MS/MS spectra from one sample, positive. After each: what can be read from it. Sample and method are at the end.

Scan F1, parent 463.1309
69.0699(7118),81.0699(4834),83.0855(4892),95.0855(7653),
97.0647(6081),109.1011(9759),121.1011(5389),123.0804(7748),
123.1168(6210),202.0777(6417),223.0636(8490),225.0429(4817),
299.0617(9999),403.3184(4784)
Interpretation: Low-mass fragments fit 123.1168 C9H15+, 109.1011 C8H13+, 97.0647 C6H9O+, 95.0855 C7H11+, 83.0855 C6H11+, 81.0699 C6H9+, 69.0699 C5H9+. It comes off at 10.7 min.

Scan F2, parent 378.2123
57.0335(3049) [C3H5O+],59.0492(2846) [C3H7O+],69.0699(2732) [C5H9+],85.0648(2954) [C5H9O+],
95.0855(4243) [C7H11+],97.0648(9999) [C6H9O+],99.0440(7973) [C5H7O2+],101.0597(4274) [C5H9O2+],
109.1011(3713) [C8H13+],111.0804(3786) [C7H11O+],113.0597(4404) [C6H9O2+],115.0753(3230) [C6H11O2+],
123.0804(6230),202.0777(7187)
Interpretation: C17H32NO8+; most likely C17H28O8 as [M+NH4]+. No structure assigned. (p = 0.86). It comes off at 10.5 min.
Structure candidates for C17H28O8 [M+NH4]+, most likely first: C(OCC(COCC1CO1)(COCC1CO1)COCC1CO1)C1CO1 0.13 | something else 0.87

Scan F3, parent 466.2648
69.0699(2827) [C5H9+],81.0699(3022) [C6H9+],83.0855(2707) [C6H11+],95.0855(4528) [C7H11+],
97.0648(9999) [C6H9O+],99.0440(6581) [C5H7O2+],101.0596(4355) [C5H9O2+],109.1011(4431) [C8H13+],
111.0804(3698) [C7H11O+],113.0596(5663) [C6H9O2+],115.0753(3576) [C6H11O2+],121.1012(2807),
123.0804(4714),202.0777(6039)
Interpretation: C21H40NO10+; most likely C21H36O10 as [M+NH4]+. No structure assigned. (p = 0.76). It comes off at 10.8 min.

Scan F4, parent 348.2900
57.0699(2405) [C4H9+],81.0699(2412) [C6H9+],95.0855(3537) [C7H11+],97.0648(2903) [C6H9O+],
99.0440(2330) [C5H7O2+],109.0648(2092) [C7H9O+],109.1011(2318) [C8H13+],113.0597(2435) [C6H9O2+],
123.0804(2208),169.0859(2822),179.1431(3706) [C12H19O+],202.0777(3603),
331.2632(9999) [C22H35O2+],348.2895(3352) [precursor]
Interpretation: Ion formula probably C22H38NO2+. (p = 0.77). It comes off at 10.3 min.

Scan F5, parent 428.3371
57.0699(2946) [C4H9+],69.0699(5546) [C5H9+],81.0699(5380) [C6H9+],83.0855(6244) [C6H11+],
91.0574(3161),95.0855(6225) [C7H11+],97.1012(5410) [C7H13+],109.1011(5512) [C8H13+],
123.1168(2949) [C9H15+],202.0777(7353),301.2891(3091) [C22H37+],319.2997(9999) [C22H39O+],
336.3262(6391) [C22H42NO+],359.0285(7348)
Interpretation: Ion formula probably C24H46NO5+. (p = 0.61). It comes off at 10.7 min.

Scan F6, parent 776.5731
85.1012(1389) [C6H13+],87.0441(1664) [C4H7O2+],89.0597(9999) [C4H9O2+],95.0855(2110) [C7H11+],
97.0648(3176) [C6H9O+],99.0440(2239) [C5H7O2+],109.1011(1655) [C8H13+],111.0804(1451) [C7H11O+],
113.0597(1622) [C6H9O2+],121.1011(1360),123.0804(2663),133.0859(6093) [C6H13O3+],
177.1122(2046) [C8H17O4+],202.0777(2270)
Interpretation: Ion formula probably C38H82NO14+. (p = 0.58). It comes off at 10.5 min.
Structure candidates for C38H78O14 [M+NH4]+, most likely first: CCCCCCCCCCCCOCCOCCOCCOCCOCCOCCOCCOCCOCCOCCOCCOCCOCCO 0.14 | something else 0.86

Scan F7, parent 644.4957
71.0855(2101) [C5H11+],73.0648(840) [C4H9O+],85.1012(1841) [C6H13+],87.0440(871) [C4H7O2+],
89.0597(9999) [C4H9O2+],97.0647(1018) [C6H9O+],109.1011(880) [C8H13+],117.0910(771) [C6H13O2+],
123.0804(1003),133.0859(5214) [C6H13O3+],177.1122(1706) [C8H17O4+],202.0777(1546),
627.4680(808) [C32H67O11+],644.4950(707) [precursor]
Interpretation: Tentatively CCCCCCCCCCCCOCCOCCOCCOCCOCCOCCOCCOCCOCCOCCO or a related isomer (C32H66O11, [M+NH4]+). (p = 0.62). It comes off at 10.6 min.
Structure candidates for C32H66O11 [M+NH4]+, most likely first: CCCCCCCCCCCCOCCOCCOCCOCCOCCOCCOCCOCCOCCOCCO 0.62 | CC(C)CC(C)CC(CC(C)C)OCCOCCOCCOCCOCCOCCOCCOCCOCCOCCO 0.03 | something else 0.35

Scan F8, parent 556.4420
71.0855(2466) [C5H11+],73.0648(757) [C4H9O+],85.1012(1857) [C6H13+],87.0441(538) [C4H7O2+],
89.0597(9999) [C4H9O2+],97.1011(424) [C7H13+],117.0910(550) [C6H13O2+],130.0862(435),
133.0859(5283) [C6H13O3+],177.1121(1650) [C8H17O4+],202.0777(591),257.2475(646) [C16H33O2+],
371.2276(554) [C16H35O9+],539.4156(1368) [C28H59O9+]
Interpretation: Tentatively Octaethylene glycol monododecyl ether, CCCCCCCCCCCCOCCOCCOCCOCCOCCOCCOCCOCCO or a related isomer (C28H58O9, [M+NH4]+). (p = 0.57). It comes off at 10.6 min.
Structure candidates for C28H58O9 [M+NH4]+, most likely first: Octaethylene glycol monododecyl ether, CCCCCCCCCCCCOCCOCCOCCOCCOCCOCCOCCOCCO 0.57 | something else 0.43

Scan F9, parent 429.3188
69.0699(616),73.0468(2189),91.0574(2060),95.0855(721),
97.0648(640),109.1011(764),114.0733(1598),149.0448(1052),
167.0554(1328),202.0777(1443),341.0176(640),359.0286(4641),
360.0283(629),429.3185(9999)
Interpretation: The ion is C22H46NaO6+. Another ion of the same compound would help confirm this. It comes off at 10.7 min.

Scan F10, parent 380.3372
57.0699(2710) [C4H9+],71.0855(2455) [C5H11+],73.0648(341),85.1012(1742) [C6H13+],
89.0597(9999),107.0702(647) [C4H11O3+],130.0863(465),133.0859(3794),
151.0965(372),177.1121(989),195.1227(3579) [C8H19O5+],202.0777(1241),
363.3106(3581) [C20H43O5+]
Interpretation: Likely 3,6,9,12-Tetraoxatetracosan-1-ol, CCCCCCCCCCCCOCCOCCOCCOCCO or a close isomer (C20H42O5, [M+NH4]+). Likely class: Organooxygen compounds. (p = 0.79). It comes off at 10.7 min.
Structure candidates for C20H42O5 [M+NH4]+, most likely first: 3,6,9,12-Tetraoxatetracosan-1-ol, CCCCCCCCCCCCOCCOCCOCCOCCO 0.79 | 2-[2-[2-[2-(5-methylundecoxy)ethoxy]ethoxy]ethoxy]ethanol, CCCCCCC(C)CCCCOCCOCCOCCOCCO 0.05 | something else 0.16

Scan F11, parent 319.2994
57.0699(3813) [C4H9+],67.0542(4118) [C5H7+],69.0699(2563) [C5H9+],71.0855(3940) [C5H11+],
81.0699(7314) [C6H9+],89.0597(9657),95.0855(8822) [C7H11+],97.0648(2951) [C6H9O+],
109.1011(7748) [C8H13+],121.1011(3259),123.1168(3972) [C9H15+],151.0965(2470),
202.0777(4223),319.2996(9999) [precursor]
Interpretation: Ion formula probably C22H39O+. (p = 0.82). It comes off at 10.7 min.

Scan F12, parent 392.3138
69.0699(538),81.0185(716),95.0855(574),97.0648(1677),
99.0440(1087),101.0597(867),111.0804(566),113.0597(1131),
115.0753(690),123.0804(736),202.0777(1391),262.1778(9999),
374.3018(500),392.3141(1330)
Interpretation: Ranked ion formulas (unconfirmed): C22H43NNaO3+ (score 0.12, explains 100%). Low-mass fragments fit 115.0753 C6H11O2+, 113.0597 C6H9O2+, 111.0804 C7H11O+, 101.0597 C5H9O2+, 99.0440 C5H7O2+, 97.0648 C6H9O+, 95.0855 C7H11+, 69.0699 C5H9+. It comes off at 10.8 min.

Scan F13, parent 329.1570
95.0855(936) [C7H11+],97.0647(1216) [C6H9O+],109.1011(1032) [C8H13+],113.0597(965) [C6H9O2+],
123.0416(2351) [C5H8NaO2+],123.0804(1005),137.0573(2558) [C6H10NaO2+],138.0651(920),
181.0835(1357) [C8H14NaO3+],183.0628(2939) [C7H12NaO4+],197.0785(1907) [C8H14NaO4+],202.0777(2132),
255.1203(4978) [C11H20NaO5+],329.1572(9999) [precursor]
Interpretation: C14H26NaO7+; most likely C14H26O7 as [M+Na]+. No structure assigned. (p = 0.78). It comes off at 10.6 min.

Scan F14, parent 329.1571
69.0699(1593) [C5H9+],95.0855(1865) [C7H11+],97.0648(1616) [C6H9O+],109.1012(1786) [C8H13+],
123.0416(2403) [C5H8NaO2+],123.0804(1654),137.0573(2563) [C6H10NaO2+],183.0627(3239) [C7H12NaO4+],
197.0784(2038) [C8H14NaO4+],202.0777(3635),237.1122(1831) [C13H17O4+],255.1204(5712) [C11H20NaO5+],
297.1849(1565),329.1572(9999) [precursor]
Interpretation: C14H26NaO7+; most likely C14H26O7 as [M+Na]+. No structure assigned. (p = 0.78). It comes off at 10.3 min.

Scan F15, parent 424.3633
57.0699(1977) [C4H9+],69.0699(1940) [C5H9+],89.0597(9999),95.0855(2676) [C7H11+],
97.0648(3237) [C6H9O+],99.0440(2086) [C5H7O2+],101.0596(1838) [C5H9O2+],109.1011(3086) [C8H13+],
113.0596(1858) [C6H9O2+],123.0804(2807),133.0859(8031),137.0961(1798),
202.0777(5126),239.1489(9921) [C10H23O6+]
Interpretation: Tentatively Laureth-5, CCCCCCCCCCCCOCCOCCOCCOCCOCCO or a related isomer (C22H46O6, [M+NH4]+). (p = 0.60). It comes off at 10.3 min.
Structure candidates for C22H46O6 [M+NH4]+, most likely first: Laureth-5, CCCCCCCCCCCCOCCOCCOCCOCCOCCO 0.60 | something else 0.40

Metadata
MS platform: Orbitrap Exploris 120
Preparation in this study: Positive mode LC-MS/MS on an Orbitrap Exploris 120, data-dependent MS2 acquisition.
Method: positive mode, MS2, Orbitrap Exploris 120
Material: marine dissolved organic matter
Dataset: DOM Interlab LCMS Study - Lab 19
